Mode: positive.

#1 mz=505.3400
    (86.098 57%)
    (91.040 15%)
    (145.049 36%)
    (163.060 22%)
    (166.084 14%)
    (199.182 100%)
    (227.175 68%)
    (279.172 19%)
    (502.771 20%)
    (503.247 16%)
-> By mass alone: 91.040 C3H7O3+, 86.098 C5H12N+. Commonly read as 86.098 (leucine or isoleucine immonium), though other structures fit. Formula: undetermined. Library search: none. Retention 4.8 min.

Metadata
Source given for the study: food metagenome
Instrument: maXis
Preparation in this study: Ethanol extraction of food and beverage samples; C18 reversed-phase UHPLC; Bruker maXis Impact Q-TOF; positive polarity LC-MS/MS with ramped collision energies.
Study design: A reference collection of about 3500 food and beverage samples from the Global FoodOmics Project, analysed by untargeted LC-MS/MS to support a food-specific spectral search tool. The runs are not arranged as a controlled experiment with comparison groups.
Material: food and beverage
Extract: ethanol
Method: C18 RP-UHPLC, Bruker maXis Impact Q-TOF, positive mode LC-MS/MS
Dataset: Global Foodomics dataset 3500
MassIVE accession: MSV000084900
